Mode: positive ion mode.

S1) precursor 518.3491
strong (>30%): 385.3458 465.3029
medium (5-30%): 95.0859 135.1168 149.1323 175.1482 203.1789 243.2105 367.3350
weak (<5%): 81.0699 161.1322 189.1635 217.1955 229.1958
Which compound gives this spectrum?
Ion formula C27H52NO6S+; adduct and structure open. This ion alone may not settle the call. Much of the strong signal is not assigned to this ion. tR 469 s.

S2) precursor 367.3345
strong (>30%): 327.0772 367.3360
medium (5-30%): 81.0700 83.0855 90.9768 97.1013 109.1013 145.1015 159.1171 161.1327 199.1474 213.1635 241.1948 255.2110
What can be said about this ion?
Tentative composition C27H43+. Class: Steroids and steroid derivatives. Confidence 0.84. tR 483 s.
Peak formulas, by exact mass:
- 367.3360 precursor
- 255.2110 C19H27+ loss of C8H16
- 241.1948 C18H25+ loss of C9H18
- 213.1635 C16H21+ loss of C11H22
- 199.1474 C15H19+ loss of C12H24
- 161.1327 C12H17+
- 159.1171 C12H15+
- 145.1015 C11H13+
- 109.1013 C8H13+
- 97.1013 C7H13+
- 83.0855 C6H11+
- 81.0700 C6H9+

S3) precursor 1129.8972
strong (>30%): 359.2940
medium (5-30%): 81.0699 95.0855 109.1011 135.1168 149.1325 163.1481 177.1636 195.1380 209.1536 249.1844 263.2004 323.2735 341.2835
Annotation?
By mass alone: 163.1481 C12H19+, 149.1325 C11H17+, 135.1168 C10H15+, 109.1011 C8H13+, 95.0855 C7H11+, 81.0699 C6H9+. tR 461 s.

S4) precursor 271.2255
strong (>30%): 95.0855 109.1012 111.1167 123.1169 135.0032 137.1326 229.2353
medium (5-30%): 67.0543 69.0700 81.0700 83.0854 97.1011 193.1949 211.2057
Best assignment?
Ion C16H31O3+, likely [M+H]+ of C16H30O3; structure open. Confidence 0.77. tR 485 s.
Peak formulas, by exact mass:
- 211.2057 C14H27O+ loss of C2H4O2
- 193.1949 C14H25+ loss of C2H6O3
- 137.1326 C10H17+ loss of C6H14O3
- 123.1169 C9H15+ loss of C7H16O3
- 111.1167 C8H15+ loss of C8H16O3
- 109.1012 C8H13+ loss of C8H18O3
- 97.1011 C7H13+ loss of C9H18O3
- 95.0855 C7H11+ loss of C9H20O3
- 83.0854 C6H11+ loss of C10H20O3
- 81.0700 C6H9+ loss of C10H22O3
- 69.0700 C5H9+
- 67.0543 C5H7+

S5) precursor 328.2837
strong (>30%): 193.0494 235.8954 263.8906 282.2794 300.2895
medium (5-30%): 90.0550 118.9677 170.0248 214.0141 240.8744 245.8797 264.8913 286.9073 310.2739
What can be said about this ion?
A weak lead: FA 16:0 amide of alanine, C19H37NO3, [M+H]+. Confidence 0.56. tR 485 s.
Peak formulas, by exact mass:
- 310.2739 C19H36NO2+ loss of H2O
- 300.2895 C18H38NO2+ loss of CO
- 282.2794 C18H36NO+ loss of CH2O2
- 90.0550 C3H8NO2+

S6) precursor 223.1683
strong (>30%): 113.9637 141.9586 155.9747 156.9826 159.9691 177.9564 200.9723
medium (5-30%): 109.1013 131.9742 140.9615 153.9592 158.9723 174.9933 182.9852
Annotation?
Tentative composition C14H23O2+. Much of the strong signal is not assigned to this ion. tR 462 s.

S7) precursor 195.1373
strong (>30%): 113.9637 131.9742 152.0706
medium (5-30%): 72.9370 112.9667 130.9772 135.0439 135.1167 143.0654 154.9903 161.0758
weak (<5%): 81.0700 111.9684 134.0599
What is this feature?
Tentative composition C12H19O2+. Much of the strong signal is not assigned to this ion. tR 462 s.

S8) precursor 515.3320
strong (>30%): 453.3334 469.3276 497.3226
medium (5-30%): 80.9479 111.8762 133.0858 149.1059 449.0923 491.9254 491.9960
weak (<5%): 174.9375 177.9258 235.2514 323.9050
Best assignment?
Neutral losses: H2O to 497.3226, CH2O2 to 469.3276. By mass alone: 133.0858 C6H13O3+. Tentative formulas, best first: C26H47N2O8+ (score 0.48, explains 53%); C29H48NaO6+ (score 0.18, explains 53%). tR 479 s.

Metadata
Organism or sample type: Hyaena hyaena
Mass spectrometer: Q Exactive
Method: LC-MS/MS, Q Exactive, DDA
Extract: 50% methanol
Material: feces
Project: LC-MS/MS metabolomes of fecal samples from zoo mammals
